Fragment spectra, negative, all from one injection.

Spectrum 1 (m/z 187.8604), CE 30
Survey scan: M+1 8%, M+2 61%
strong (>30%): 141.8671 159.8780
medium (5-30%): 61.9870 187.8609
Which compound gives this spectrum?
Likely inorganic or metal-containing ion. Retention 14.2 min.

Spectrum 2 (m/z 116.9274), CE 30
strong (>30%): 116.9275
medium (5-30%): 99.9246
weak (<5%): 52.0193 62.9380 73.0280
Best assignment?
Likely inorganic or metal-containing ion. A better scan would help confirm this. Retention 14.2 min.

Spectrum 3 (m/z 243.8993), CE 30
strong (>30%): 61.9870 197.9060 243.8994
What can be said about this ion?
Likely inorganic or metal-containing ion. A better scan would help confirm this. Retention 14.2 min.

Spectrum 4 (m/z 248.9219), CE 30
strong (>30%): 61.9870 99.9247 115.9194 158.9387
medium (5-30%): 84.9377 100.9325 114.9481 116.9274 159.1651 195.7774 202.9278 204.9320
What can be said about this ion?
Likely inorganic or metal-containing ion. Retention 14.2 min.

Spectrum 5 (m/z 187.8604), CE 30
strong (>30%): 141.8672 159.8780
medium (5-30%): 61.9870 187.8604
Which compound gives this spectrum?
Likely inorganic or metal-containing ion. Retention 14.1 min.

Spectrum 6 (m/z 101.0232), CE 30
strong (>30%): 59.0127 [C2H3O2- (loss of C2H2O)] 73.0282 [C3H5O2- (loss of CO)] 82.0411 101.0238 [precursor]
Identity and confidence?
Tentative composition C4H5O3-. The spectrum may be mixed. Retention 14.3 min.

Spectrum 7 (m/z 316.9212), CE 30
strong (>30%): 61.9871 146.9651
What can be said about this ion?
Likely inorganic or metal-containing ion. Retention 14.2 min.

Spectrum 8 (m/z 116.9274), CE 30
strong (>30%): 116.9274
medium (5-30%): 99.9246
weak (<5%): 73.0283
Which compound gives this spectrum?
Likely inorganic or metal-containing ion. A better scan would help confirm this. Retention 14.3 min.

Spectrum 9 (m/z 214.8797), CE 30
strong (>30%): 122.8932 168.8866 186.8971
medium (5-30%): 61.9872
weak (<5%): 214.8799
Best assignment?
Likely inorganic or metal-containing ion. Retention 14.2 min.

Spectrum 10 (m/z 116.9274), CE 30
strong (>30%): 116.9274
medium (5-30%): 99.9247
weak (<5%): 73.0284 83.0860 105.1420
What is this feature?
Likely inorganic or metal-containing ion. A better scan would help confirm this. Retention 14.2 min.

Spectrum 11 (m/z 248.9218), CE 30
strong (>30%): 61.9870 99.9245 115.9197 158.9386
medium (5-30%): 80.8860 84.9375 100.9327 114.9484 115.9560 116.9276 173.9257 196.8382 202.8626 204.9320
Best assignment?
Likely inorganic or metal-containing ion. Retention 14.3 min.

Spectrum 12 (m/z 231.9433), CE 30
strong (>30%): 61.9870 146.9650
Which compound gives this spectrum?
Likely inorganic or metal-containing ion. Retention 14.2 min.

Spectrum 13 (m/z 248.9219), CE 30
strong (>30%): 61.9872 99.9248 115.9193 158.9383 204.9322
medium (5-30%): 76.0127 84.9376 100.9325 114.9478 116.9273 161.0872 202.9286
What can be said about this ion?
Likely inorganic or metal-containing ion. Retention 14.1 min.

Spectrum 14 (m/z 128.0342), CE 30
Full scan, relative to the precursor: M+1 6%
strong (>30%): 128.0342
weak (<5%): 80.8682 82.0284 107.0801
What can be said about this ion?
Composition C5H6NO3-; not identified further. A better scan would help confirm this. Retention 14.2 min.

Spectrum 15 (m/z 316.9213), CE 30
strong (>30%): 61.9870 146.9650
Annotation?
Likely inorganic or metal-containing ion. Retention 14.1 min.

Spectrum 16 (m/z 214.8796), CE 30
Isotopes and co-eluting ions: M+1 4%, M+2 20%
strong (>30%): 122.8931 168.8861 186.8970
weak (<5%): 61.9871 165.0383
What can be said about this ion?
Likely inorganic or metal-containing ion. Retention 14.2 min.

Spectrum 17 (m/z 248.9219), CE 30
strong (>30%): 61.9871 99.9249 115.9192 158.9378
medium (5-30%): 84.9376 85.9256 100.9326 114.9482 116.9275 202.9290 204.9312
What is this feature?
Likely inorganic or metal-containing ion. Retention 14.1 min.

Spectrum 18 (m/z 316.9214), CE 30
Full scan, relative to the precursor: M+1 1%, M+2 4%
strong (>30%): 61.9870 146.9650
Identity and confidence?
Likely inorganic or metal-containing ion. Retention 14.2 min.

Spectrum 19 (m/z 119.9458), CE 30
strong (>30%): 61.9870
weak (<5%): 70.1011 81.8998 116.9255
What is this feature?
Likely inorganic or metal-containing ion. Retention 14.3 min.

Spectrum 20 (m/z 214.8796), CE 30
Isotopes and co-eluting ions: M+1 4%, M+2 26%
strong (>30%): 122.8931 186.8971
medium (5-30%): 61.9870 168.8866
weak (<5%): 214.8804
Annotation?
Likely inorganic or metal-containing ion. Retention 14.1 min.

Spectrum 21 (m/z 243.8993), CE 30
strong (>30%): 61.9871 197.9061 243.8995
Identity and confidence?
Likely inorganic or metal-containing ion. A better scan would help confirm this. Retention 14.1 min.

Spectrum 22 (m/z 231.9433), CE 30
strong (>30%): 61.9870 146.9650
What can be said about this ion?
Likely inorganic or metal-containing ion. Retention 14.2 min.

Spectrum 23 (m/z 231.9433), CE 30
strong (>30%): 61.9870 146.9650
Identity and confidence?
Likely inorganic or metal-containing ion. Retention 14.1 min.

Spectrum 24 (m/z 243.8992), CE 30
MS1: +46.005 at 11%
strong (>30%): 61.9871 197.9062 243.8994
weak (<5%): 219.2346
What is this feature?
Likely inorganic or metal-containing ion. Retention 14.2 min.

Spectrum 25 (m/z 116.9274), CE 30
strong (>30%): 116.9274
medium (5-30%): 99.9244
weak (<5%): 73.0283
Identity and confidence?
Likely inorganic or metal-containing ion. A better scan would help confirm this. Retention 14.1 min.

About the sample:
Source: Arabidopsis thaliana
Instrument: Thermo Q Exactive HF hybrid Orbitrap
Material: plant tissue
Method: HILIC amide, negative mode
Title: Arabidopsis Nit1 knockout metabolomics
Repository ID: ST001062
